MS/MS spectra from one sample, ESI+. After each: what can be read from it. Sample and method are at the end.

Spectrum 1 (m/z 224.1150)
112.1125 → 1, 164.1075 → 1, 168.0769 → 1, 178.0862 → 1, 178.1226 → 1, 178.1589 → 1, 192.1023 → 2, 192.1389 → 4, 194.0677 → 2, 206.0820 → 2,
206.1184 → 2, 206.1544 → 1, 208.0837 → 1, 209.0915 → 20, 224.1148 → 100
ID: Small ions: 168.0769 C7H10N3O2+. No confident formula. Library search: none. Elutes at 202 s.

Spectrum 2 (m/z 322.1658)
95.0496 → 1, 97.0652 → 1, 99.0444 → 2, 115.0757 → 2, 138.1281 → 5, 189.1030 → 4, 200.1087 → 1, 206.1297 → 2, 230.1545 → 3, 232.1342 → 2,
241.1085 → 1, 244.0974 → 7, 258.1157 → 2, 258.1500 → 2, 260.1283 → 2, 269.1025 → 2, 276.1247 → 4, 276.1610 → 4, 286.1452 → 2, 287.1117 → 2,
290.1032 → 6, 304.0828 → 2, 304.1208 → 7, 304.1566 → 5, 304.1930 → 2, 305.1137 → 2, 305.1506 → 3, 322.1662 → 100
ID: Small ions: 138.1281 C9H16N+, 115.0757 C6H11O2+, 99.0444 C5H7O2+, 97.0652 C6H9O+, 95.0496 C6H7O+. No confident formula. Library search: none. Elutes at 202 s.

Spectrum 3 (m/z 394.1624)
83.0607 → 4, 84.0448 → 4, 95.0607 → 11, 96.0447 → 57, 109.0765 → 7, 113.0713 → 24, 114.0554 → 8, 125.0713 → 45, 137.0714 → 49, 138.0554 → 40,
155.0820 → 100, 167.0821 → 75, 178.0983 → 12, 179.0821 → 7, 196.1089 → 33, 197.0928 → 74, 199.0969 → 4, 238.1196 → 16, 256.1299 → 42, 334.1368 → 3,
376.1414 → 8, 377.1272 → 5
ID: Small ions: 167.0821 C8H11N2O2+, 155.0820 C7H11N2O2+, 138.0554 C7H8NO2+, 137.0714 C7H9N2O+, 125.0713 C6H9N2O+, 114.0554 C5H8NO2+, 113.0713 C5H9N2O+, 109.0765 C6H9N2+, 96.0447 C5H6NO+, 95.0607 C5H7N2+. No confident formula. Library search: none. Elutes at 203 s.

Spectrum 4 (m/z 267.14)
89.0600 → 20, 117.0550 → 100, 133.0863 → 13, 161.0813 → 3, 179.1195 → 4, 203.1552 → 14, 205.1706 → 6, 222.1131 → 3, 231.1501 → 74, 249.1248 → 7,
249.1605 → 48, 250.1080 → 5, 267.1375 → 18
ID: Small ions: 89.0600 C4H9O2+. Commonly read as 89.0600 (polyethylene glycol unit), though other structures fit. No confident formula. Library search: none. Elutes at 205 s.

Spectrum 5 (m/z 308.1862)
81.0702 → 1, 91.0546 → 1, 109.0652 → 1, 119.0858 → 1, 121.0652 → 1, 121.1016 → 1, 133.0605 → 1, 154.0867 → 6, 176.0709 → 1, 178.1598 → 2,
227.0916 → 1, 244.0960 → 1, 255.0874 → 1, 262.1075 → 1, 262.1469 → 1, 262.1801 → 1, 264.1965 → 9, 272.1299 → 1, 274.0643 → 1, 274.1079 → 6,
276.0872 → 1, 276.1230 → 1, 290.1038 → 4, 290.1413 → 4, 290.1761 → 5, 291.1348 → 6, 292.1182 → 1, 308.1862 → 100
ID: Small ions: 154.0867 C8H12NO2+, 121.1016 C9H13+, 121.0652 C8H9O+, 119.0858 C9H11+, 109.0652 C7H9O+, 91.0546 C7H7+, 81.0702 C6H9+. No confident formula. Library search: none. Elutes at 205 s.

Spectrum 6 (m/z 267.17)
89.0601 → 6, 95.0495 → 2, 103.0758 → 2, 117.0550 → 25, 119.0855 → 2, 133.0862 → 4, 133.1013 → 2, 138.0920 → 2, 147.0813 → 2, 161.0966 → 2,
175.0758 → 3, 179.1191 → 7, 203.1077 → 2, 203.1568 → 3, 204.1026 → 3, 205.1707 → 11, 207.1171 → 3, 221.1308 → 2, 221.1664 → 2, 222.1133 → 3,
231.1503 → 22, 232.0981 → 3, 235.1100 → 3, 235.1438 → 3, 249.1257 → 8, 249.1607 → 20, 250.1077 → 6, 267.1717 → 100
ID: Small ions: 138.0920 C8H12NO+, 133.1013 C10H13+, 133.0862 C6H13O3+, 119.0855 C9H11+, 117.0550 C5H9O3+, 103.0758 C5H11O2+, 95.0495 C6H7O+, 89.0601 C4H9O2+. Commonly read as 89.0601 (polyethylene glycol unit), though other structures fit. No confident formula. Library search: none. Elutes at 206 s.

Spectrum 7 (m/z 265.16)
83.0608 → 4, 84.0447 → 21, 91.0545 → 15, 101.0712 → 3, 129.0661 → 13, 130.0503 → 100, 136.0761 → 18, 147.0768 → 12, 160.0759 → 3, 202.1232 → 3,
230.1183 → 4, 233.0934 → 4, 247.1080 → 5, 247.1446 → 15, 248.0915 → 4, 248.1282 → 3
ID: Small ions: 147.0768 C5H11N2O3+, 91.0545 C7H7+. Commonly read as 91.0545 (benzyl or tropylium), though other structures fit. No confident formula. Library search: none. Elutes at 206 s.

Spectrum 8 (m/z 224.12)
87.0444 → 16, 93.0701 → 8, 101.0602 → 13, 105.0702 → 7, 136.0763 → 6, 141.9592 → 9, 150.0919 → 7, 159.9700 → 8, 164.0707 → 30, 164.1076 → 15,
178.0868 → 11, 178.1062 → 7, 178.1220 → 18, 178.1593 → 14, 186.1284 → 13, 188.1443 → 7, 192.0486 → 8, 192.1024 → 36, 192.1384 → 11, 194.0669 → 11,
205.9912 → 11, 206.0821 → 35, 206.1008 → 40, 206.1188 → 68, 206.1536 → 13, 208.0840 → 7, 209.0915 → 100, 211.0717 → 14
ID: Small ions: 105.0702 C8H9+, 93.0701 C7H9+. No confident formula. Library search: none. Elutes at 207 s.

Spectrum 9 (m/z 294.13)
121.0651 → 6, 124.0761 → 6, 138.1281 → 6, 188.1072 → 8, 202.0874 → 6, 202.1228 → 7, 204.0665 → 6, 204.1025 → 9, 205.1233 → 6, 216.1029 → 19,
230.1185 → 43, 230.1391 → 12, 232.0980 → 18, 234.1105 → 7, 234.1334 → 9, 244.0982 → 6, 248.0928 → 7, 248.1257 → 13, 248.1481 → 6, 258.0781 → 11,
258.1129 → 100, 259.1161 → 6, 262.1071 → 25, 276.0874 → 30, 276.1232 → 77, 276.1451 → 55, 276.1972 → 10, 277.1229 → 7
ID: Small ions: 138.1281 C9H16N+, 124.0761 C7H10NO+, 121.0651 C8H9O+. No confident formula. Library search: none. Elutes at 209 s.

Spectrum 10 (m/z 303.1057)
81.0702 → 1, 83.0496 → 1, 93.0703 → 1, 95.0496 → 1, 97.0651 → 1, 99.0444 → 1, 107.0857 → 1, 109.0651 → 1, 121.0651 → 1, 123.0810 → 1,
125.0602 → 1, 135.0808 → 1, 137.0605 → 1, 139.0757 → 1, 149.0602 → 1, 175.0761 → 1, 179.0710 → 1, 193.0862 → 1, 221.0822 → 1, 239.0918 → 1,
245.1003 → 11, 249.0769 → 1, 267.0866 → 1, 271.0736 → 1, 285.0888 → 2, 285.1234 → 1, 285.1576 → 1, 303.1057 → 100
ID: Small ions: 137.0605 C8H9O2+, 135.0808 C9H11O+, 125.0602 C7H9O2+, 123.0810 C8H11O+, 121.0651 C8H9O+, 109.0651 C7H9O+, 107.0857 C8H11+, 99.0444 C5H7O2+, 97.0651 C6H9O+, 95.0496 C6H7O+, 93.0703 C7H9+, 83.0496 C5H7O+, 81.0702 C6H9+. No confident formula. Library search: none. Elutes at 211 s.

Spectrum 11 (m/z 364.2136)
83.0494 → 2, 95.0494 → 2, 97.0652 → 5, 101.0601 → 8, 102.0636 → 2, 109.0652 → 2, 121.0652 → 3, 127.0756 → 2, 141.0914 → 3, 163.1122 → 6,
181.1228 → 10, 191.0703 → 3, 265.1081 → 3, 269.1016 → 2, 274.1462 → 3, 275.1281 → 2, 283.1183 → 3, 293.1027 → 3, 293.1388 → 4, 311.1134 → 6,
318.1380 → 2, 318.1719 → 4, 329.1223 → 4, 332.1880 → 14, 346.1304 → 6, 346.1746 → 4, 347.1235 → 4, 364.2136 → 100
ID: Small ions: 163.1122 C11H15O+, 141.0914 C8H13O2+, 127.0756 C7H11O2+, 121.0652 C8H9O+, 109.0652 C7H9O+, 101.0601 C5H9O2+, 97.0652 C6H9O+, 95.0494 C6H7O+, 83.0494 C5H7O+. No confident formula. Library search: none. Elutes at 211 s.

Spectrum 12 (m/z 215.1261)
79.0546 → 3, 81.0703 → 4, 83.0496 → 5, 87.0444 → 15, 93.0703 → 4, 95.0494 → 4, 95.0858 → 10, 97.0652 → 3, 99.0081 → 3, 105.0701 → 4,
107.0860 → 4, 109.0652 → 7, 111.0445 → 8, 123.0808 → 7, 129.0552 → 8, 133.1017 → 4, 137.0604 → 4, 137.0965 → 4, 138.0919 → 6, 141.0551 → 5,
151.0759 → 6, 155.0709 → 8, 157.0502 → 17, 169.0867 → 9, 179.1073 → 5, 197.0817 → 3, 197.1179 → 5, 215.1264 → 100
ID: Small ions: 169.0867 C9H13O3+, 155.0709 C8H11O3+, 141.0551 C7H9O3+, 138.0919 C8H12NO+, 95.0858 C7H11+, 95.0494 C6H7O+. No confident formula. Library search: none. Elutes at 212 s.

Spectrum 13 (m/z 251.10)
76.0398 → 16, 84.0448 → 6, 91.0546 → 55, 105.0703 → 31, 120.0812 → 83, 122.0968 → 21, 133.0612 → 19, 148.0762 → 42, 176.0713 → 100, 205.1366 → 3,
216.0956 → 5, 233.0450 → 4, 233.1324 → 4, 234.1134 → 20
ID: Small ions: 122.0968 C8H12N+, 120.0812 C8H10N+, 91.0546 C7H7+, 84.0448 C4H6NO+, 76.0398 C2H6NO2+. Commonly read as 120.0812 (phenylalanine immonium), 91.0546 (benzyl or tropylium), though other structures fit. No confident formula. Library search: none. Elutes at 212 s.

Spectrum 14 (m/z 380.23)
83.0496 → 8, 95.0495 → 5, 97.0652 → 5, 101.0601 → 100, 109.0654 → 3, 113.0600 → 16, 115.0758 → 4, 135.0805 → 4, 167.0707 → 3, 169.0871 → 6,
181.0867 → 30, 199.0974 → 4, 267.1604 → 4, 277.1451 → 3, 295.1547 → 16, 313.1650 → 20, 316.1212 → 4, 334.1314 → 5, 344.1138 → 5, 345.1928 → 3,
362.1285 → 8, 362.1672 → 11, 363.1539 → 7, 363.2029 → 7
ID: Small ions: 113.0600 C6H9O2+, 101.0601 C5H9O2+, 83.0496 C5H7O+. No confident formula. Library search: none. Elutes at 212 s.

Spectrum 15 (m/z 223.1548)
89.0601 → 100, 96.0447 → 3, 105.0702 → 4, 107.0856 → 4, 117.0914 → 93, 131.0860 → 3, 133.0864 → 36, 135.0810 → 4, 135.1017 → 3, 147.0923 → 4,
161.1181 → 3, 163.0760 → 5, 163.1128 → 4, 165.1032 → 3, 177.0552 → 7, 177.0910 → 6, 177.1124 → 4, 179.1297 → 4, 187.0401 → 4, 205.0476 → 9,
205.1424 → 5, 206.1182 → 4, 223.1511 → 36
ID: Small ions: 133.0864 C6H13O3+, 117.0914 C6H13O2+, 89.0601 C4H9O2+. Commonly read as 133.0864 (polyethylene glycol unit), 89.0601 (polyethylene glycol unit), though other structures fit. No confident formula. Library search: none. Elutes at 215 s.

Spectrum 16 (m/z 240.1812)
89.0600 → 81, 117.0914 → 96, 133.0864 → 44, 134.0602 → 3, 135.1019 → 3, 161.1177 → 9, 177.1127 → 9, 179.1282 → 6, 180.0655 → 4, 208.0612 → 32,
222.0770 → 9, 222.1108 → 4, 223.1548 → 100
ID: No confident formula. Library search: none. Elutes at 215 s.

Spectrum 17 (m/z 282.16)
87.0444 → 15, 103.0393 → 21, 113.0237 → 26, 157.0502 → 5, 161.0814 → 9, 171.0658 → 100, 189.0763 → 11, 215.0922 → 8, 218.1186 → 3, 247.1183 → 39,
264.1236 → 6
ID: Small ions: 103.0393 C4H7O3+, 87.0444 C4H7O2+. No confident formula. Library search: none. Elutes at 215 s.

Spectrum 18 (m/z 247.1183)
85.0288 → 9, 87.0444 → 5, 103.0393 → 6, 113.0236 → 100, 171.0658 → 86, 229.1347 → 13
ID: Small ions: 171.0658 C8H11O4+, 113.0236 C5H5O3+, 103.0393 C4H7O3+, 85.0288 C4H5O2+. No confident formula. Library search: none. Elutes at 216 s.

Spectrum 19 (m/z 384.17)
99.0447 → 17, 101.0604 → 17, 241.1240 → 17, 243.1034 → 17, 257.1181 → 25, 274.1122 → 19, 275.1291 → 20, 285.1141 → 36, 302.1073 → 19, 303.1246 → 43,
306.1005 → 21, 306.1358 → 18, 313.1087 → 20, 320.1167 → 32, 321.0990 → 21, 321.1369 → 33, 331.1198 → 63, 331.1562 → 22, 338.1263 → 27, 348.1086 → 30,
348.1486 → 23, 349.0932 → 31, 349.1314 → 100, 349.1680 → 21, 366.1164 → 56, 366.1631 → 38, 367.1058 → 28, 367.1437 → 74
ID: Small ions: 101.0604 C5H9O2+, 99.0447 C5H7O2+. No confident formula. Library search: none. Elutes at 217 s.

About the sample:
Source given for the study: environmental samples
Acquired on: Q Exactive
Preparation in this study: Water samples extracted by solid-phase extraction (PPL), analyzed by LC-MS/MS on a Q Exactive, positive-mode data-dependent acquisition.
Extract: solid-phase extraction (PPL)
Setting: coral reef, Moorea
Material: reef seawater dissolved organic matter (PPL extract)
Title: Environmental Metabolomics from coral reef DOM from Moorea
